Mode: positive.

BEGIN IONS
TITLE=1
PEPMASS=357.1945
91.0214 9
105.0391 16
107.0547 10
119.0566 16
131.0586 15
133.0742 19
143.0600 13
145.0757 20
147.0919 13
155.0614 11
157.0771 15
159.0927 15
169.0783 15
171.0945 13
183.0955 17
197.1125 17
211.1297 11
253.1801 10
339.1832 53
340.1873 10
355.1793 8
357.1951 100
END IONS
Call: Precursor loses H2O to 339.1832. Small ions: 145.0757 C9H9N2+, 143.0600 C9H7N2+. No formula scored well. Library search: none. tR 186 s.

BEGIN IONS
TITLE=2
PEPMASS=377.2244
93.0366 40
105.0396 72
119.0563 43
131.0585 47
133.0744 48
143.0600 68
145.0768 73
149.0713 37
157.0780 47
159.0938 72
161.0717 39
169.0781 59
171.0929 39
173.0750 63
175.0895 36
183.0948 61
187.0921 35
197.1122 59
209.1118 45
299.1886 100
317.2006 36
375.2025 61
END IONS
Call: Small ions: 143.0600 C9H7N2+. No formula scored well. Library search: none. tR 188 s.

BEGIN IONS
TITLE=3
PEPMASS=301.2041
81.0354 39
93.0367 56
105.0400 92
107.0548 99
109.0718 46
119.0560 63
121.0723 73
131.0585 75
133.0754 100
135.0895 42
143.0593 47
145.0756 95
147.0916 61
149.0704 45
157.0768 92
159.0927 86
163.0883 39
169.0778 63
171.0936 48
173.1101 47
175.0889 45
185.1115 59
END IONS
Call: No formula scored well. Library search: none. tR 191 s.

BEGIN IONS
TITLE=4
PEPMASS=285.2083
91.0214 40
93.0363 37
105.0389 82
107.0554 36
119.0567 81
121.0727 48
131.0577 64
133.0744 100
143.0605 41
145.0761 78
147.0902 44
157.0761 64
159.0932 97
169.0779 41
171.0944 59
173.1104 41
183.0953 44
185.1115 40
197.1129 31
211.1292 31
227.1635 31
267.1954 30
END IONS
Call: Small ions: 157.0761 C10H9N2+, 145.0761 C9H9N2+, 143.0605 C9H7N2+. No formula scored well. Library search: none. tR 196 s.

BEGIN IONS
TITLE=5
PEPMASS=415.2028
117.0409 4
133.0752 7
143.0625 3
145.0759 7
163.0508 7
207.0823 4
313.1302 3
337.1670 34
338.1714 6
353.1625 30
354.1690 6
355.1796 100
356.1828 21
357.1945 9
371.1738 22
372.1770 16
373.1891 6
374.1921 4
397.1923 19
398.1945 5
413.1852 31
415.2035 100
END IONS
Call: Precursor loses H2O to 397.1923. Small ions: 145.0759 C9H9N2+. No formula scored well. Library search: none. tR 197 s.

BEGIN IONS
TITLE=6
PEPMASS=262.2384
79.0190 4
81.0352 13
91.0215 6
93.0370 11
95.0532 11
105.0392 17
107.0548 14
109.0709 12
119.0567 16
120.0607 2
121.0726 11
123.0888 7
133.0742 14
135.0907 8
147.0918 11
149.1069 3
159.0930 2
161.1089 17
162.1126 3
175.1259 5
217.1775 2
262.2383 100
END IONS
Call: No formula scored well. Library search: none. tR 203 s.

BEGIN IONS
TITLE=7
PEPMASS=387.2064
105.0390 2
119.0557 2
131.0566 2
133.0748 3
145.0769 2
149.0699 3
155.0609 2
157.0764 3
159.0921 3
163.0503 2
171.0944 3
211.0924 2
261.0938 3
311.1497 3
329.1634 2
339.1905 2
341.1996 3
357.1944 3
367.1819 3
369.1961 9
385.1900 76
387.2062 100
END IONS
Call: Precursor loses H2O to 369.1961. Ranked ion formulas (unconfirmed): C17H31N4O4S+ 0.24. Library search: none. tR 205 s.

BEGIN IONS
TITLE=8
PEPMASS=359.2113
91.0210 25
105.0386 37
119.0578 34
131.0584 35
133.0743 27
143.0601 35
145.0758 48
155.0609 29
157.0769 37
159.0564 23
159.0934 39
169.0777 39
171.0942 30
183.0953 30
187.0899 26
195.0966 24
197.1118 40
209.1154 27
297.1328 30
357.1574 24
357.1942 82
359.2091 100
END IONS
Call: Small ions: 155.0609 C10H7N2+, 145.0758 C9H9N2+, 143.0601 C9H7N2+. No formula scored well. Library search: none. tR 206 s.

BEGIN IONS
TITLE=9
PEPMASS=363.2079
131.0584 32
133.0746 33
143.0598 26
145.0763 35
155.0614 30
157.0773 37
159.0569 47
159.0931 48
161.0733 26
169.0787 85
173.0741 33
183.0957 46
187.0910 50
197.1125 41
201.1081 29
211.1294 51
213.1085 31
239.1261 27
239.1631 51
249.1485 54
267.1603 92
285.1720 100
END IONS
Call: Small ions: 145.0763 C9H9N2+, 143.0598 C9H7N2+. No formula scored well. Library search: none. tR 207 s.

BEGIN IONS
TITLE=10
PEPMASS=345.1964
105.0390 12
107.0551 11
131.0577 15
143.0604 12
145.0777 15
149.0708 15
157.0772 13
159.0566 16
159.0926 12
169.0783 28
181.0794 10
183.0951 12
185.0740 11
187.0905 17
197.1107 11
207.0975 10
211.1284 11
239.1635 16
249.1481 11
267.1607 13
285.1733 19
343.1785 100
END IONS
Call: Small ions: 143.0604 C9H7N2+. No formula scored well. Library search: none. tR 208 s.

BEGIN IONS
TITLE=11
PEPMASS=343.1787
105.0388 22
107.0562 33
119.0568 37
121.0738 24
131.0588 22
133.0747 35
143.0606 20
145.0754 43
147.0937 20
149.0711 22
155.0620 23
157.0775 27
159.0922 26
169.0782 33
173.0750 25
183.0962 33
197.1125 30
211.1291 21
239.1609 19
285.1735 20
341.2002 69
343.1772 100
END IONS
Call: Small ions: 145.0754 C9H9N2+, 143.0606 C9H7N2+. No formula scored well. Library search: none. tR 210 s.

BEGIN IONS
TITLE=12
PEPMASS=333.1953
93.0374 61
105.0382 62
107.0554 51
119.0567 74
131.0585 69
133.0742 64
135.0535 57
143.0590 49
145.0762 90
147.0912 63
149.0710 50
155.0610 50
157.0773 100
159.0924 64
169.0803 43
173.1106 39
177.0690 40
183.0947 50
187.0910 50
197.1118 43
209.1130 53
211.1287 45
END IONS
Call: Small ions: 155.0610 C10H7N2+, 145.0762 C9H9N2+. No formula scored well. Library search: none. tR 210 s.

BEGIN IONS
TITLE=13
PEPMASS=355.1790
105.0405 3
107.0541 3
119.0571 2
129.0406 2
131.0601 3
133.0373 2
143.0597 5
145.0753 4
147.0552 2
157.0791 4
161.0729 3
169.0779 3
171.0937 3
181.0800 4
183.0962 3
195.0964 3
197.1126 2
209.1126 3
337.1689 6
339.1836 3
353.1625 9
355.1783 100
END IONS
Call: Precursor loses H2O to 337.1689. Small ions: 131.0601 C8H7N2+. No formula scored well. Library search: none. tR 211 s.

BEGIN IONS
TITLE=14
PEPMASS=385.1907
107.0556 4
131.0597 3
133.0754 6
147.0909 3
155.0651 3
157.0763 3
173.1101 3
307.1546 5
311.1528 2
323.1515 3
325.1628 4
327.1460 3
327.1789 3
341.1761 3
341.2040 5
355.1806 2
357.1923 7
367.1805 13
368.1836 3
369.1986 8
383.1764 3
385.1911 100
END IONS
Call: Precursor loses H2O to 367.1805, CH2O to 355.1806. Small ions: 157.0763 C10H9N2+. No formula scored well. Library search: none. tR 212 s.

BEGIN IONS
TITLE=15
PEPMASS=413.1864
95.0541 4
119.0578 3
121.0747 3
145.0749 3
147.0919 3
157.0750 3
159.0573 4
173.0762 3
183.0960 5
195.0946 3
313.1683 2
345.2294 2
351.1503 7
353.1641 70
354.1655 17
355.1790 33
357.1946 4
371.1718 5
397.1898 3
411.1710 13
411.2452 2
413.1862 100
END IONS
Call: C26H25N2O3+; most likely C26H24N2O3 as [M+H]+. No structure assigned. This scan alone may not settle the call. tR 212 s.
Peaks:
413.1862 precursor
353.1641 C24H21N2O+
351.1503 C24H19N2O+

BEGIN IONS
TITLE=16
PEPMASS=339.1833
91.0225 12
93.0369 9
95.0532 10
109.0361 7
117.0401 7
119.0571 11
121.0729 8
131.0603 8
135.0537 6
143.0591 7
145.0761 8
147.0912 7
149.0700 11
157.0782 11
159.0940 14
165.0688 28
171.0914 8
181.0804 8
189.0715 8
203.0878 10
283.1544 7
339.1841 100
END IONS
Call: Small ions: 171.0914 C11H11N2+, 145.0761 C9H9N2+, 131.0603 C8H7N2+. No formula scored well. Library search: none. tR 214 s.

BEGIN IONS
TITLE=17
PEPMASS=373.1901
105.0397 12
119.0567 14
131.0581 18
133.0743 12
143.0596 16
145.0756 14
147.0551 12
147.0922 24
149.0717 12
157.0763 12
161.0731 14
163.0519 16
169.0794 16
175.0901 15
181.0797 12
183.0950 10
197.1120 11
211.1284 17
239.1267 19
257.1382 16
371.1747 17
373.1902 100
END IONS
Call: Small ions: 157.0763 C10H9N2+, 145.0756 C9H9N2+. No formula scored well. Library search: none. tR 215 s.

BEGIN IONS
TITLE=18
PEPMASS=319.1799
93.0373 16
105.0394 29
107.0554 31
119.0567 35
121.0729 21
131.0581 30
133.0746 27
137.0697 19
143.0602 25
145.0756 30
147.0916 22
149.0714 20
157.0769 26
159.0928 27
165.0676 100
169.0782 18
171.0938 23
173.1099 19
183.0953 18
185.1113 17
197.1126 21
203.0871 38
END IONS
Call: Small ions: 145.0756 C9H9N2+, 143.0602 C9H7N2+. No formula scored well. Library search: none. tR 216 s.

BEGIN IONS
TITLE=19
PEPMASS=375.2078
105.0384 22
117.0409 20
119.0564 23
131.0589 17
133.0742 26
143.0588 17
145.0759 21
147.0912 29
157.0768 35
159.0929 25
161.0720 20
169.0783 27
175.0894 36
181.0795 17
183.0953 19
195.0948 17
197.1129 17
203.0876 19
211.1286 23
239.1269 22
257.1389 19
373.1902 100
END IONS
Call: Small ions: 145.0759 C9H9N2+. No formula scored well. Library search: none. tR 217 s.

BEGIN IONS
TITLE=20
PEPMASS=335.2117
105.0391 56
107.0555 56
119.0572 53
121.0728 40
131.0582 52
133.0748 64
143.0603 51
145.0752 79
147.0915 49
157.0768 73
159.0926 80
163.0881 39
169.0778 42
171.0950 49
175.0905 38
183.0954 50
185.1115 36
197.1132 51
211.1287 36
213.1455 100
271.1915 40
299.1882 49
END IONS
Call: Small ions: 143.0603 C9H7N2+. No formula scored well. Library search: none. tR 220 s.

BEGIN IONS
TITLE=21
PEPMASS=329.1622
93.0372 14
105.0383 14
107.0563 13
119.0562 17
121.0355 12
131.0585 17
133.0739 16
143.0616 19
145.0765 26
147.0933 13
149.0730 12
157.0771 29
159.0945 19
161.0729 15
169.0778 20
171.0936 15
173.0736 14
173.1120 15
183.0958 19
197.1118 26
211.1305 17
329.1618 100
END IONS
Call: Small ions: 145.0765 C9H9N2+. No formula scored well. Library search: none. tR 220 s.

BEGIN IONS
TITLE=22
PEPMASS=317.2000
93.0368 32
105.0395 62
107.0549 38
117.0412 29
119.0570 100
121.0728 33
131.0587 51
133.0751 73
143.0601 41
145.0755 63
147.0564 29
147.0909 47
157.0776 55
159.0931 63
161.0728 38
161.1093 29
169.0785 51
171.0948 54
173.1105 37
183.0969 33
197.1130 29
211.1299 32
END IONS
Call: Small ions: 145.0755 C9H9N2+, 143.0601 C9H7N2+. No formula scored well. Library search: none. tR 221 s.

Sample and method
Organism: Sarcophyton glaucum
Acquired on: maXis
Sample metadata: genotype: clade F; method: C18 reverse phase, ESI positive, maXis; material: soft coral tissue, dried; extract: dichloromethane-methanol (1:1); latitude and longitude as deposited: 7.27 N, 134.53 E
Study: Sarcophyton coral samples from Palau
